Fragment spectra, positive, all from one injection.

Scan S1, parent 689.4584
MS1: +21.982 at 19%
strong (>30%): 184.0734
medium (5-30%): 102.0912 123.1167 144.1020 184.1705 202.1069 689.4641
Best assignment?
Best ion formula, uncertain: C36H67NO9P+. What was isolated is the M+1 isotope of that ion. Estimated probability 0.78. Retention 4.4 min. Collision energy 30.

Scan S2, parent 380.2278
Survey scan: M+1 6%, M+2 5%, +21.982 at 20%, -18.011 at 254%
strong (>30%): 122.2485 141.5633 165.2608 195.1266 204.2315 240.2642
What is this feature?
Best ion formula, uncertain: C17H34NO8+. This ion alone may not settle the call. Some main peaks are unassigned, so the spectrum may be mixed. Retention 4.4 min. Collision energy 30.

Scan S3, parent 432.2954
strong (>30%): 88.1121 [C5H14N+] 99.0439 [C5H7O2+] 100.6521
medium (5-30%): 73.3366 118.4916
Which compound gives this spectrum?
Best ion formula, uncertain: C22H42NO7+. A better scan would help confirm this. Estimated probability 0.71. The spectrum may be mixed. Retention 4.3 min. Collision energy 30.

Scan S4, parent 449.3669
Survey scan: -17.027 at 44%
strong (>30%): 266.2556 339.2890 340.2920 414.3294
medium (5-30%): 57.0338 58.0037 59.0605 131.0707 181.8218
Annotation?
Best ion formula, uncertain: C24H50NO6+. What was isolated is the M+1 isotope of that ion. Retention 4.1 min. Collision energy 30.

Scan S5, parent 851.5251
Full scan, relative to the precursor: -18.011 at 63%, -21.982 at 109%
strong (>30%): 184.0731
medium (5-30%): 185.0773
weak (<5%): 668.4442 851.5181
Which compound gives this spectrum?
Best ion formula, uncertain: C46H77NO11P+. What was isolated is the M+1 isotope of that ion. Estimated probability 0.81. Retention 4.2 min. Collision energy 30.

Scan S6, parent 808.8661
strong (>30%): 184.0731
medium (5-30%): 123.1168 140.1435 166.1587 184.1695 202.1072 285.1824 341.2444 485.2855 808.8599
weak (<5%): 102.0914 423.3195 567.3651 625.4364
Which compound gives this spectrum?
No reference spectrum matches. No confident formula. Low-mass fragments fit 166.1587 C11H20N+, 140.1435 C9H18N+, 123.1168 C9H15+. The spectrum may be mixed. Retention 4.4 min. Collision energy 30.

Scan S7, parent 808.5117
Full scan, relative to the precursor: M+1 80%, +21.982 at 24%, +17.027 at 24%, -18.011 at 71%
strong (>30%): 184.0732 [C5H15NO4P+]
medium (5-30%): 102.0912 [C5H12NO+]
weak (<5%): 123.1168 184.0522 185.0764 202.1072 567.3662 625.4220
Annotation?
Likely formula C44H74NO10P ([M+H]+, ion C44H75NO10P+). Estimated probability 0.84. Retention 4.2 min. Collision energy 30.

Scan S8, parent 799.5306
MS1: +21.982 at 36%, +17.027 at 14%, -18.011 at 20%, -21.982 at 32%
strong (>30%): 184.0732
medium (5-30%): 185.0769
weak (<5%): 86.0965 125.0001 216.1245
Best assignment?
Likely formula C43H76NO10P ([M+H]+, ion C43H77NO10P+). Likely class: Glycerophospholipids. What was isolated is the M+1 isotope of that ion. Estimated probability 0.81. Retention 4.2 min. Collision energy 30.

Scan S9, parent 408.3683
strong (>30%): 89.0597 97.0644 [C6H9O+] 109.1011 [C8H13+] 133.0853 195.1227 [C8H19O5+] 236.0147 286.1865
Identity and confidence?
Likely formula C22H46O5 ([M+NH4]+, ion C22H50NO5+). Estimated probability 0.79. The spectrum may be mixed. Retention 4.2 min. Collision energy 30.
Candidates for C22H46O5 [M+NH4]+, with the chance of each: 2-[2-[2-(2-tetradecoxyethoxy)ethoxy]ethoxy]ethanol, CCCCCCCCCCCCCCOCCOCCOCCOCCO (0.29); CCCCCCCCCCCCC(C)OCCOCCOCCOCCO (in silico) (0.03); other (0.68)

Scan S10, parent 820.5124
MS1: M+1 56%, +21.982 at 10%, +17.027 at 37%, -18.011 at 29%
strong (>30%): 184.0731
medium (5-30%): 637.4379 [C40H62O4P+]
weak (<5%): 86.0963 [C5H12N+] 125.0004 185.0774
What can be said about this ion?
Best ion formula, uncertain: C43H76NNaO10P+. This ion alone may not settle the call. Estimated probability 0.52. Retention 4.1 min. Collision energy 30.

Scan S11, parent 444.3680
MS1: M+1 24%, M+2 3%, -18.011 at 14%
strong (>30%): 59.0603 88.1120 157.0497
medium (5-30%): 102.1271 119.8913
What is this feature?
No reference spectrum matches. No confident formula. Low-mass fragments fit 157.0497 C7H9O4+, 102.1271 C6H16N+, 88.1120 C5H14N+, 59.0603 C2H7N2+. Retention 4.4 min. Collision energy 30.

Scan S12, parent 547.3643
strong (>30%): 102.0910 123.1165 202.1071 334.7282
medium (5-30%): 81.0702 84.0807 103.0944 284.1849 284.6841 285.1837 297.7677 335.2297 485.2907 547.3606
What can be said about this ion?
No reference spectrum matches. No confident formula. Low-mass fragments fit 123.1165 C9H15+, 102.0910 C5H12NO+, 84.0807 C5H10N+, 81.0702 C6H9+. The spectrum may be mixed. Retention 4.5 min. Collision energy 30.

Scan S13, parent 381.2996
strong (>30%): 81.0701 [C6H9+] 83.0856 [C6H11+] 95.0854 [C7H11+] 97.1014 [C7H13+] 109.1012 [C8H13+] 111.1170 [C8H15+] 123.1160 [C9H15+] 135.1166 [C10H15+] 265.2510 381.3000 [C23H41O4+ (precursor)]
medium (5-30%): 67.0540 [C5H7+] 69.0699 [C5H9+] 97.0644 [C6H9O+] 143.0935
Identity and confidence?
Best ion formula, uncertain: C23H41O4+. The spectrum may be mixed. Retention 4.1 min. Collision energy 30.

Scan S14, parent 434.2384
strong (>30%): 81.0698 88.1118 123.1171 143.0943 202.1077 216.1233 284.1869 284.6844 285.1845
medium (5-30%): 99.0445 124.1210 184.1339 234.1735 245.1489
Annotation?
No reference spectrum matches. No confident formula. Low-mass fragments fit 88.1118 C5H14N+, 81.0698 C6H9+. The spectrum may be mixed. Retention 4.2 min. Collision energy 30.

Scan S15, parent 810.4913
strong (>30%): 184.0731 [C5H15NO4P+]
weak (<5%): 86.0963 339.2912 669.4715
Annotation?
A weak lead: PS 37:6;O, C43H72NO11P, [M+H]+. Estimated probability 0.60. The spectrum may be mixed. Retention 4.2 min. Collision energy 30.

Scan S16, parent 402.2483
strong (>30%): 88.1119 [C5H14N+] 109.9430 115.0335 123.1175 [C9H15+] 137.0963 [C9H13O+] 278.2419
What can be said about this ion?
Best ion formula, uncertain: C20H36NO7+. A better scan would help confirm this. Estimated probability 0.83. The spectrum may be mixed. Retention 4.1 min. Collision energy 30.

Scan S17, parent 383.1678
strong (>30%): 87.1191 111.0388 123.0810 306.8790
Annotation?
Best ion formula, uncertain: C17H28NaO8+. This ion alone may not settle the call. The spectrum may be mixed. Retention 4.3 min. Collision energy 30.

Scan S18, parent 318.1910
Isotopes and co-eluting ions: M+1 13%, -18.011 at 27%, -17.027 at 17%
strong (>30%): 73.9469 97.0651 [C6H9O+] 99.0442 [C5H7O2+] 101.0595 [C5H9O2+] 113.0594 [C6H9O2+] 115.0751 [C6H11O2+] 116.0312 157.0860 [C8H13O3+] 236.7527
Annotation?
Likely formula C15H24O6 ([M+NH4]+, ion C15H28NO6+). Estimated probability 0.88. Retention 4.0 min. Collision energy 30.

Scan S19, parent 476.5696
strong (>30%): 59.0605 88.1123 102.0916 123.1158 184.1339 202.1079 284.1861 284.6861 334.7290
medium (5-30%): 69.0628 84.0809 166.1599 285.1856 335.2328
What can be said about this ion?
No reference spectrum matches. No confident formula. Low-mass fragments fit 102.0916 C5H12NO+, 88.1123 C5H14N+, 84.0809 C5H10N+, 59.0605 C2H7N2+. The spectrum may be mixed. Retention 4.1 min. Collision energy 30.

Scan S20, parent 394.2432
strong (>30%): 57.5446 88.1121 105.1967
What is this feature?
Best ion formula, uncertain: C18H36NO8+. This ion alone may not settle the call. Some main peaks are unassigned, so the spectrum may be mixed. The spectrum may be mixed. Retention 4.4 min. Collision energy 30.

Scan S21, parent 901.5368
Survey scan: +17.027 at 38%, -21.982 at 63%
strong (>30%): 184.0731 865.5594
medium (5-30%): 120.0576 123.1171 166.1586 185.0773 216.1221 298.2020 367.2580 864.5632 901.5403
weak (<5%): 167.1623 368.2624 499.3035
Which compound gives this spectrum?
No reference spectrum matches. No confident formula. Mass differences fit HCl to 865.5594. Low-mass fragments fit 166.1586 C11H20N+. Retention 4.1 min. Collision energy 30.

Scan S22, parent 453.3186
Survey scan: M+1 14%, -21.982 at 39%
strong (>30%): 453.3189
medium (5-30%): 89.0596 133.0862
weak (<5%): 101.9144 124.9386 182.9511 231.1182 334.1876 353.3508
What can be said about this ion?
[M+Na]+ of C24H46O6; a weak lead is Sorbitan stearate, CCCCCCCCCCCCCCCCCC(=O)OCC(O)C1OCC(O)C1O or something close to it. Retention 4.2 min. Collision energy 30.

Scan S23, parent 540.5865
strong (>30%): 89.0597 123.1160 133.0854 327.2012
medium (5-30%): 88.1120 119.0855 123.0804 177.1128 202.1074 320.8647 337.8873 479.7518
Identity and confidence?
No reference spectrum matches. No confident formula. Low-mass fragments fit 133.0854 C6H13O3+, 123.0804 C8H11O+, 119.0855 C9H11+, 89.0597 C4H9O2+, 88.1120 C5H14N+. Retention 4.4 min. Collision energy 30.

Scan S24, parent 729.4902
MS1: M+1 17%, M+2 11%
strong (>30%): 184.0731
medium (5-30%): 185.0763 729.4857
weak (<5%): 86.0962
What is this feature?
A weak lead: PS O-33:4, C39H70NO9P, [M+H]+. What was isolated is the M+1 isotope of that ion. Estimated probability 0.55. Retention 4.1 min. Collision energy 30.

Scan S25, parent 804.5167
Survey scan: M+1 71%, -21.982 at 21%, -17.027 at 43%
strong (>30%): 184.0731 [C5H15NO4P+]
medium (5-30%): 185.0766
weak (<5%): 86.0963 104.1072 804.5286
What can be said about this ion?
Best ion formula, uncertain: C45H75NO9P+. This ion alone may not settle the call. Estimated probability 0.68. Retention 4.5 min. Collision energy 30.

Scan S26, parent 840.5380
strong (>30%): 184.0732 [C5H15NO4P+]
weak (<5%): 124.9994 185.0763 840.5265
What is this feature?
Best ion formula, uncertain: C45H79NO11P+. This ion alone may not settle the call. Estimated probability 0.50. The spectrum may be mixed. Retention 4.2 min. Collision energy 30.

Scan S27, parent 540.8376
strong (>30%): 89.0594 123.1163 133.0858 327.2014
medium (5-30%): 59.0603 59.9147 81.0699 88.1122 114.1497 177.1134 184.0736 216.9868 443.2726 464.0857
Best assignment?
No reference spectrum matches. No confident formula. Low-mass fragments fit 133.0858 C6H13O3+, 123.1163 C9H15+, 89.0594 C4H9O2+, 88.1122 C5H14N+, 81.0699 C6H9+, 59.0603 C2H7N2+. The spectrum may be mixed. Retention 4.3 min. Collision energy 30.

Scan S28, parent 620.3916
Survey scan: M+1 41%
strong (>30%): 184.0731 [C5H15NO4P+]
medium (5-30%): 620.3979 [C31H59NO9P+ (precursor)]
weak (<5%): 97.0650 113.0586 124.0755 [C7H10NO+] 184.0520 341.3053 392.2874 395.3117 479.3724
Best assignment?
Best ion formula, uncertain: C31H59NO9P+. Retention 4.2 min. Collision energy 30.

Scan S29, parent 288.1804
strong (>30%): 88.0756 [C4H10NO+] 106.0862 [C4H12NO2+]
medium (5-30%): 66.8823 227.2008
Identity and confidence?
The ion is C14H26NO5+. A better scan would help confirm this. Estimated probability 0.96. The spectrum may be mixed. Retention 4.4 min. Collision energy 30.

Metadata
Organism or sample type: Caenorhabditis elegans
MS platform: Thermo Orbitrap ID-X Tribrid
Study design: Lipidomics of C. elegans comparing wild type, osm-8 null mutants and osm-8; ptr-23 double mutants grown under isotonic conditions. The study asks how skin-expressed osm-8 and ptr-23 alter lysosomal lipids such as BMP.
Run details: material: whole worms (day 1 adults); method: positive mode lipidomics, C18; time: day 1 adult; genotype: wild type; medium: NGM plates with OP50, 51 mM NaCl
Data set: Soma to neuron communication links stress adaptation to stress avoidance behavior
